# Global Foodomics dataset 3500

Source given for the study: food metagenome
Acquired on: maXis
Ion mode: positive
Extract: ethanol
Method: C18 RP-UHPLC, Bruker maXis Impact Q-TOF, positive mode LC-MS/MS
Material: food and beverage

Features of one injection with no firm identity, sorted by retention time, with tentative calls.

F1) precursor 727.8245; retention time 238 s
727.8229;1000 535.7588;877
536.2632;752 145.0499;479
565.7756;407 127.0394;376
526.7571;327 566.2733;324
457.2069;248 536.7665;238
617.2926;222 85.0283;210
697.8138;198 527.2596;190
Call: Losses from the precursor: CH2O to 697.8138. Fragments with one fitting formula: 85.0283 C4H5O2+.

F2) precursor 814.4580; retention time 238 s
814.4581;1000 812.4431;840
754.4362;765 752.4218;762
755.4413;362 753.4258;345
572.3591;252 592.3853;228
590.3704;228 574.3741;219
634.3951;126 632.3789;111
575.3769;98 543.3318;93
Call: Losses from the precursor: C2H4O2 to 754.4362, C6H12O6 to 634.3951.

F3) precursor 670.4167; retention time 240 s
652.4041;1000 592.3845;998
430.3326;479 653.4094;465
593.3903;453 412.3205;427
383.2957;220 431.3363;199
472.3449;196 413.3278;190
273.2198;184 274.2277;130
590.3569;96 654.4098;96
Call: Tentative composition C35H60NO11+. Another ion of the same compound would help confirm this.
Peak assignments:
590.3569: C29H52NO11+ loss of C6H8
472.3449: C29H46NO4+
430.3326: C27H44NO3+
413.3278: C24H45O5+
383.2957: C26H39O2+

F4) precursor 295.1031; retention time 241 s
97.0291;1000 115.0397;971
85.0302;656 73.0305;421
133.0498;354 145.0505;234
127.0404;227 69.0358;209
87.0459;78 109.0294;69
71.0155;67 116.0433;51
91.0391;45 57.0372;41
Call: Composition C11H19O9+; not identified further. A better scan would help confirm this.
Peak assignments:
145.0505: C6H9O4+
133.0498: C5H9O4+
127.0404: C6H7O3+
115.0397: C5H7O3+
109.0294: C6H5O2+
97.0291: C5H5O2+
91.0391: C3H7O3+
Candidates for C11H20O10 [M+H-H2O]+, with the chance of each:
Vicianose, OC1COC(OCC2OC(O)C(O)C(O)C2O)C(O)C1O 4%
beta-Gal-(1->3)-Ara, OCC1OC(OC2C(O)COC(O)C2O)C(O)C(O)C1O 3%
Glcp-(1<->1)-Xylp, OCC1OC(OC2OCC(O)C(O)C2O)C(O)C(O)C1O 3%
something else 90%

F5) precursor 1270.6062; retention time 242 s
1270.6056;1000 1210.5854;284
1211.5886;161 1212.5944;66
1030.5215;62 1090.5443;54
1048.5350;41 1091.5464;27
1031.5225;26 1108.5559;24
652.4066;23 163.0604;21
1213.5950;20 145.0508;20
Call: Likely formula C58H95NO29 ([M+H]+, ion C58H96NO29+).
Peak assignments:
1270.6056: C58H96NO29+ precursor
1210.5854: C56H92NO27+ loss of C2H4O2
1108.5559: C52H86NO24+
1090.5443: C52H84NO23+
1048.5350: C50H82NO22+
1030.5215: C50H80NO21+
163.0604: C6H11O5+
145.0508: C6H9O4+
Candidates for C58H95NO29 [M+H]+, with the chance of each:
Esculeoside A, CC(=O)OC1CC(COC2OC(CO)C(O)C(O)C2O)CNC12OC1CC3C4CCC5CC(OC6OC(CO)C(OC7OC(CO)C(O)C(OC8OCC(O)C(O)C8O)C7OC7OC(CO)C(O)C(O)C7O)C(O)C6O)CCC5(C)C4CCC3(C)C1C2C 47%
CC(=O)OC1C(OC2OC(CO)C(O)C(O)C2O)C(C)CNC12OC1CC3C4CCC5CC(OC6OC(CO)C(OC7OC(CO)C(O)C(OC8OCC(O)C(O)C8O)C7OC7OC(CO)C(O)C(O)C7O)C(O)C6O)CCC5(C)C4CCC3(C)C1C2C 9%
CC(=O)OC1CC(COC2OC(CO)C(O)C(O)C2O)CNC12OC1CC3C4CCC5CC(OC6OC(CO)C(OC7OC(CO)C(OC8OCC(O)C(O)C8O)C(O)C7OC7OC(CO)C(O)C(O)C7O)C(O)C6O)CCC5(C)C4CCC3(C)C1C2C 9%
CC(=O)OC1CC(COC2OC(CO)C(O)C(O)C2O)CNC12OC1CC3C4CCC5CC(OC6OC(CO)C(OC7OC(CO)C(O)C(O)C7OC7OC(CO)C(O)C(OC8OCC(O)C(O)C8O)C7O)C(O)C6O)CCC5(C)C4CCC3(C)C1C2C 6%
something else 29%

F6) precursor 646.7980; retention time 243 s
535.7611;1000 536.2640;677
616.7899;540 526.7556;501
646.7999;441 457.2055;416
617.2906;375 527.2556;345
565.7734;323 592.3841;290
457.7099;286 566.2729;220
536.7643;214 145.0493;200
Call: Losses from the precursor: CH2O to 616.7899.

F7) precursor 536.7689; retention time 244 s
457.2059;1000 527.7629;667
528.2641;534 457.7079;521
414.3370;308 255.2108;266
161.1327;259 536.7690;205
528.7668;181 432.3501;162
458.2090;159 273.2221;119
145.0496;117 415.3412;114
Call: Fragments with one fitting formula: 161.1327 C12H17+.

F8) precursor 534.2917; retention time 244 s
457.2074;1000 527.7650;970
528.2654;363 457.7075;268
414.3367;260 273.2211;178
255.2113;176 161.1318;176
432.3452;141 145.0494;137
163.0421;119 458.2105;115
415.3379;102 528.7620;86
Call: Not annotated.

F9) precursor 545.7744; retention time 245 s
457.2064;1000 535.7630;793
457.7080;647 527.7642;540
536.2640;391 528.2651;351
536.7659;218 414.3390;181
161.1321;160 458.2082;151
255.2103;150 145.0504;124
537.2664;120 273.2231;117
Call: Losses from the precursor: H2O to 527.7642.

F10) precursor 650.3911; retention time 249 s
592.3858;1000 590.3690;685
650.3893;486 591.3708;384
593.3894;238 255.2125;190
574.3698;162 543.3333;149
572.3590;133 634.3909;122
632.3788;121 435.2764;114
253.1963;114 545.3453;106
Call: Losses from the precursor: H2O to 632.3788, C2H4O2 to 590.3690.

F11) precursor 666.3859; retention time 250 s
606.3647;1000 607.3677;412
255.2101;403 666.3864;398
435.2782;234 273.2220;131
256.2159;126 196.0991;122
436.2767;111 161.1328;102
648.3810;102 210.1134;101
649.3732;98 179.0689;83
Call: Tentative composition C35H56NO11+.
Peak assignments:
666.3864: C35H56NO11+ precursor
606.3647: C33H52NO9+ loss of C2H4O2
435.2782: C25H39O6+
273.2220: C19H29O+
210.1134: C11H16NO3+
161.1328: C12H17+
Candidates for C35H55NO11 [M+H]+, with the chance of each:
CC(=O)OC1CC(C(=O)O)CNC12OC1CC3C4CCC5CC(OC6OC(CO)C(O)C(O)C6O)CCC5(C)C4CCC3(C)C1C2C (in silico) 11%
something else 89%

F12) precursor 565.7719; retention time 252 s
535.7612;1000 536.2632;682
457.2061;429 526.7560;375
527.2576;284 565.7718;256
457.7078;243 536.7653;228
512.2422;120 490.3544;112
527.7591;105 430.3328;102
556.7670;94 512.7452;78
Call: Losses from the precursor: CH2O to 535.7612.

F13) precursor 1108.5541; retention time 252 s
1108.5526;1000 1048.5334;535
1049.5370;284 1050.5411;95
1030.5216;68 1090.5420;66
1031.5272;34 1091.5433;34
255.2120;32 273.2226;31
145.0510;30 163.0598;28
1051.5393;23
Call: Tentatively CC(=O)OC1C(C)CNC2C(C)C3C(CC4C5CCC6CC(OC7OC(CO)C(OC8OC(CO)C(O)C(OC9OCC(O)C(O)C9O)C8OC8OC(CO)C(O)C(O)C8O)C(O)C7O)CCC6(C)C5CCC43C)OC21O or a related isomer (C52H85NO24, [M+H]+). A better scan would help confirm this.
Peak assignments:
1108.5526: C52H86NO24+ precursor
1090.5420: C52H84NO23+ loss of H2O
1048.5334: C50H82NO22+ loss of C2H4O2
1030.5216: C50H80NO21+ loss of C2H6O3
273.2226: C19H29O+
255.2120: C19H27+
163.0598: C6H11O5+
145.0510: C6H9O4+
Candidates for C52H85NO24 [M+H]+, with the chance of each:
CC(=O)OC1C(C)CNC2C(C)C3C(CC4C5CCC6CC(OC7OC(CO)C(OC8OC(CO)C(O)C(OC9OCC(O)C(O)C9O)C8OC8OC(CO)C(O)C(O)C8O)C(O)C7O)CCC6(C)C5CCC43C)OC21O 14%
CC(=O)OC1CC(CO)CNC12OC1CC3C4CCC5CC(OC6OC(CO)C(OC7OC(CO)C(O)C(OC8OCC(O)C(O)C8O)C7OC7OC(CO)C(O)C(O)C7O)C(O)C6O)CCC5(C)C4CCC3(C)C1C2C (in silico) 4%
something else 82%

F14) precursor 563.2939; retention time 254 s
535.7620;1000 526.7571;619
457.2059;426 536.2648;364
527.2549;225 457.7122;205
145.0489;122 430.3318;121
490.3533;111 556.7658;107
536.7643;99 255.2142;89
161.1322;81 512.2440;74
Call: Fragments with one fitting formula: 161.1322 C12H17+.

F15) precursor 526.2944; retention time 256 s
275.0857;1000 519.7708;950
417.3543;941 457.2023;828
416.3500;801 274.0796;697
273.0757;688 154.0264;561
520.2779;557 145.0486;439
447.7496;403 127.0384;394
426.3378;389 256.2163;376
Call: Tentative composition C29H40N3O6+. A better scan would help confirm this.

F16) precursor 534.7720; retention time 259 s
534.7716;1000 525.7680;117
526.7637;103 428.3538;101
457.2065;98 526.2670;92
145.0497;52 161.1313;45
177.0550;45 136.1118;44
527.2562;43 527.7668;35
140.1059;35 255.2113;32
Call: Fragments with one fitting formula: 136.1118 C9H14N+.

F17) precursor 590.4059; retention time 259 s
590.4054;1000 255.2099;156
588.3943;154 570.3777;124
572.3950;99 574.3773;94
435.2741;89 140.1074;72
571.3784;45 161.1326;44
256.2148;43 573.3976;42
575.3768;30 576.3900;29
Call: Tentative composition C34H56NO7+. A better scan would help confirm this.

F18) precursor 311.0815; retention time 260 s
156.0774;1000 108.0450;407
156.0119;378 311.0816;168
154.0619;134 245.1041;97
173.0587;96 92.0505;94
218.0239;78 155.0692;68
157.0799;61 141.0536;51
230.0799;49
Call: Likely Sulfadimethoxine, COc1cc(NS(=O)(=O)c2ccc(N)cc2)nc(OC)n1 (C12H14N4O4S, [M+H]+).
Peak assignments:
311.0816: C12H15N4O4S+ precursor
245.1041: C12H13N4O2+ loss of H2O2S
218.0239: C6H8N3O4S+ from *S(=O)(=O)Nc1cc(OC)nc(OC)n1
156.0774: C6H10N3O2+ from *Nc1cc(OC)nc(OC)n1
156.0119: C6H6NO2S+ from *S(=O)(=O)c1ccc(N)cc1
154.0619: C6H8N3O2+ from *Nc1cc(OC)nc(OC)n1
108.0450: C6H6NO+
92.0505: C6H6N+ from *c1ccc(N)cc1
Candidates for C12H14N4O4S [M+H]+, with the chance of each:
Sulfadimethoxine, COc1cc(NS(=O)(=O)c2ccc(N)cc2)nc(OC)n1 79%
sulphamoprine, COc1cc(OC)nc(NS(=O)(=O)c2ccc(N)cc2)n1 9%
Sulfadoxine, COc1ncnc(NS(=O)(=O)c2ccc(N)cc2)c1OC 5%
something else 7%

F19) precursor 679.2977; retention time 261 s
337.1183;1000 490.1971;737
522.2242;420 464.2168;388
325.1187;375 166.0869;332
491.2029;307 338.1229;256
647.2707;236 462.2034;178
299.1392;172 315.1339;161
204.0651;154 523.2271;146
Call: [M+H]+ of C35H42N4O10; best candidate, uncertain: Hv-NCC-1, COC(=O)C1C(=O)c2c([nH]c(Cc3[nH]c(C=O)c(C)c3CCO)c2C)C1c1[nH]c(CC2NC(=O)C(C(O)CO)=C2C)c(C)c1CCC(=O)O.
Peak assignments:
647.2707: C34H39N4O9+ loss of CH4O
522.2242: C28H32N3O7+
464.2168: C23H32N2O8+•
462.2034: C26H28N3O5+
337.1183: C19H17N2O4+
325.1187: C18H17N2O4+
315.1339: C17H19N2O4+
299.1392: C17H19N2O3+
204.0651: C9H8N4O2+•
166.0869: C9H12NO2+
Candidates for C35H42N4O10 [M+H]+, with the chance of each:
Hv-NCC-1, COC(=O)C1C(=O)c2c([nH]c(Cc3[nH]c(C=O)c(C)c3CCO)c2C)C1c1[nH]c(CC2NC(=O)C(C(O)CO)=C2C)c(C)c1CCC(=O)O 69%
something else 31%

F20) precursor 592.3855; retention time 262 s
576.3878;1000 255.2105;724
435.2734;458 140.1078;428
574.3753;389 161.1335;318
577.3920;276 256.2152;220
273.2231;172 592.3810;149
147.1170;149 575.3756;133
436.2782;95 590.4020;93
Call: Likely formula C33H53NO8 ([M+H]+, ion C33H54NO8+). Likely class: Steroids and steroid derivatives.
Peak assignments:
592.3810: C33H54NO8+ precursor
574.3753: C33H52NO7+ loss of H2O
435.2734: C25H39O6+
273.2231: C19H29O+
255.2105: C19H27+
161.1335: C12H17+
147.1170: C11H15+
140.1078: C8H14NO+

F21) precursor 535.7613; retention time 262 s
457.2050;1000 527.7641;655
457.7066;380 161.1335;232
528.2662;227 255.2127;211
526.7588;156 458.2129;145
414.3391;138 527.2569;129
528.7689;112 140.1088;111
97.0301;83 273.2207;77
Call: Fragments with one fitting formula: 161.1335 C12H17+.

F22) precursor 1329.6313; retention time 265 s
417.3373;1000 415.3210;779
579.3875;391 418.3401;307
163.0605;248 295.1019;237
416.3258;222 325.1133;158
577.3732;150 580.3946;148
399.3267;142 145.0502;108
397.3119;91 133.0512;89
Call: Tentative composition C61H101O31+.
Peak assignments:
417.3373: C27H45O3+
415.3210: C27H43O3+
399.3267: C27H43O2+
397.3119: C27H41O2+
325.1133: C12H21O10+
295.1019: C11H19O9+
163.0605: C6H11O5+
145.0502: C6H9O4+

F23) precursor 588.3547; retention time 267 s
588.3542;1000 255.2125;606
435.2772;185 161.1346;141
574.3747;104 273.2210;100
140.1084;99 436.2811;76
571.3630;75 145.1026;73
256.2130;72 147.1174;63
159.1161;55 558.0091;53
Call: Fragments with one fitting formula: 147.1174 C11H15+, 145.1026 C11H13+, 140.1084 C8H14NO+.

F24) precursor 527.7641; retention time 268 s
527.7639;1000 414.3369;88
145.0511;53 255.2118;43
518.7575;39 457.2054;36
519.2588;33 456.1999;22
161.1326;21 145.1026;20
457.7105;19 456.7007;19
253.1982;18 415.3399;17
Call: Fragments with one fitting formula: 161.1326 C12H17+, 145.1026 C11H13+.

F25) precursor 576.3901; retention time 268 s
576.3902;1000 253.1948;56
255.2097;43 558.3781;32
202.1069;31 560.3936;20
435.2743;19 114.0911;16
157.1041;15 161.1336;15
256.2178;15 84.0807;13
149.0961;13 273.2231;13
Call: Tentatively 3beta-{O-glucopyranosyloxy}-22alphaN-spirosol-5-ene, CC1CCC2(NC1)OC1CC3C4CC=C5CC(OC6OC(CO)C(O)C(O)C6O)CCC5(C)C4CCC3(C)C1C2C or a related isomer (C33H53NO7, [M+H]+).
Peak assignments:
576.3902: C33H54NO7+ precursor
558.3781: C33H52NO6+ loss of H2O
435.2743: C25H39O6+
273.2231: C19H29O+
253.1948: C19H25+
161.1336: C12H17+
149.0961: C10H13O+
114.0911: C6H12NO+
84.0807: C5H10N+
Candidates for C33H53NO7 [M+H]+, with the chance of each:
3beta-{O-glucopyranosyloxy}-22alphaN-spirosol-5-ene, CC1CCC2(NC1)OC1CC3C4CC=C5CC(OC6OC(CO)C(O)C(O)C6O)CCC5(C)C4CCC3(C)C1C2C 54%
CC1CC(O)C2C(C)C3C(CC4C5CC=C6CC(OC7OC(CO)C(O)C(O)C7O)CCC6(C)C5CCC43C)N2C1 4%
something else 42%

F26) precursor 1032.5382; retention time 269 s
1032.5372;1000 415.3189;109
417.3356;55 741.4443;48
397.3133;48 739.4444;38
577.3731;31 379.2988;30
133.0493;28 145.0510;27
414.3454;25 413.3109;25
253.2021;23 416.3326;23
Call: Tentative composition C50H82NO21+. A better scan would help confirm this.
Peak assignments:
1032.5372: C50H82NO21+ precursor
741.4443: C39H65O13+
577.3731: C33H53O8+
417.3356: C27H45O3+
416.3326: C30H42N+
413.3109: C30H39N+•
397.3133: C27H41O2+
145.0510: C6H9O4+
133.0493: C5H9O4+

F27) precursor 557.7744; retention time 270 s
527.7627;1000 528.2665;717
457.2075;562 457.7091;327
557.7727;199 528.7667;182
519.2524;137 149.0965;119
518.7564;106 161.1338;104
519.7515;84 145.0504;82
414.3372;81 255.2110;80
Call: Losses from the precursor: CH2O to 527.7627. Fragments with one fitting formula: 161.1338 C12H17+.

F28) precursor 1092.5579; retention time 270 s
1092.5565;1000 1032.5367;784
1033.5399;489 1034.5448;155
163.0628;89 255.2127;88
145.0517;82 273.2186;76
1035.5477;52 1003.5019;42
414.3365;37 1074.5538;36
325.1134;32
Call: Tentative composition C52H86NO23+.
Peak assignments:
1092.5565: C52H86NO23+ precursor
1074.5538: C52H84NO22+ loss of H2O
1032.5367: C50H82NO21+ loss of C2H4O2
414.3365: C27H44NO2+
325.1134: C12H21O10+
255.2127: C19H27+
163.0628: C9H9NO2+•
Candidates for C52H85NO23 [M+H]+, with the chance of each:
CC(=O)OC1CC(C)CNC12OC1CC3C4CCC5CC(OC6OC(CO)C(OC7OC(CO)C(O)C(OC8OCC(O)C(O)C8O)C7OC7OC(CO)C(O)C(O)C7O)C(O)C6O)CCC5(C)C4CCC3(C)C1C2C 40%
something else 60%

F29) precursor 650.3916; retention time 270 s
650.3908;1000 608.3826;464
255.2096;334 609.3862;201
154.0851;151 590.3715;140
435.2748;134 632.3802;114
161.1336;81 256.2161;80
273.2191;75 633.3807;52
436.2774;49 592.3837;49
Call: Tentative composition C35H56NO10+.
Peak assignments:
650.3908: C35H56NO10+ precursor
632.3802: C35H54NO9+ loss of H2O
608.3826: C33H54NO9+ loss of C2H2O
592.3837: C33H54NO8+ loss of C2H2O2
590.3715: C33H52NO8+ loss of C2H4O2
435.2748: C25H39O6+
161.1336: C12H17+
